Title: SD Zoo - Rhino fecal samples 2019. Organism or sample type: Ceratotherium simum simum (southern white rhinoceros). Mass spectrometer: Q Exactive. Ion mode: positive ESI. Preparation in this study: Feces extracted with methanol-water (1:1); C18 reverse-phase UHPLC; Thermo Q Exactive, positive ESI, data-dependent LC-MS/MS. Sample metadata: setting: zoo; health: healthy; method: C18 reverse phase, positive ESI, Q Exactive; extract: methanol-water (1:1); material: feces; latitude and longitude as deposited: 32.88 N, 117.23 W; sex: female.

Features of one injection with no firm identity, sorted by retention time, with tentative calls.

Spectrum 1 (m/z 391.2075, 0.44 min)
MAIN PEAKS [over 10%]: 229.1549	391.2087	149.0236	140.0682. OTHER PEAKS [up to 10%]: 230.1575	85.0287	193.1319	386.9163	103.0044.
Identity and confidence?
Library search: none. Ranked ion formulas (unconfirmed): C17H31N2O8+ (score 0.30, explains 55%). Losses from the precursor: C6H10O5 to 229.1549. Low-mass fragments fit 85.0287 C4H5O2+.

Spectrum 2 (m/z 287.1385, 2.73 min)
MAIN PEAKS [over 10%]: 140.0706 [C7H10NO2+]	148.0757 [C9H10NO+]	122.0600 [C7H8NO+]	146.0601 [C9H8NO+]. OTHER PEAKS [up to 10%]: 94.0649 [C6H8N+]	90.1050	53.0202	84.0735.
Annotation?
Likely formula C16H18N2O3 ([M+H]+, ion C16H19N2O3+). Estimated probability 0.75.

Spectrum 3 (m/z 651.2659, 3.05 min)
MAIN PEAKS [over 10%]: 321.1451 [C16H21N2O5+]	303.1335 [C16H19N2O4+]	261.1227 [C14H17N2O3+]	322.1500. OTHER PEAKS [up to 10%]: 243.1130 [C14H15N2O2+]	319.1311	560.5139	221.0573	216.0954	334.0376	134.8218	246.9104	65.0983.
Identity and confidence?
Tentative composition C33H39N4O10+. Estimated probability 0.64.

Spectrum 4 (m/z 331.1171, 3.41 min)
MAIN PEAKS [over 10%]: 295.0968 [C18H15O4+]	267.1019 [C17H15O3+]	249.0912 [C17H13O2+]	221.0965 [C16H13O+]	253.0859 [C16H13O3+]	225.0908 [C15H13O2+]. OTHER PEAKS [up to 10%]: 296.1006	279.2591	107.0491 [C7H7O+]	193.8852	203.2047	76.0528	84.0809	142.9719	173.0589 [C11H9O2+]	133.1390	136.9051	104.0798.
Identity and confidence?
Likely formula C18H18O6 ([M+H]+, ion C18H19O6+). Estimated probability 0.89.
Candidates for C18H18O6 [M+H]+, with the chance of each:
  O=C(O)CCc1ccc(O)c(-c2cc(CCC(=O)O)ccc2O)c1 (26%)
  O=C(O)CCc1ccc(Oc2cc(CCC(=O)O)ccc2O)cc1 (8%)
  something else (66%)

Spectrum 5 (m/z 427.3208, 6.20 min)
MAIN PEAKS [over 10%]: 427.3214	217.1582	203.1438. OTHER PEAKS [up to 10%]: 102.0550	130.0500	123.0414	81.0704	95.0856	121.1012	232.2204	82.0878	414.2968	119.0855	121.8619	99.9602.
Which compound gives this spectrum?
Tentative composition C28H43O3+.
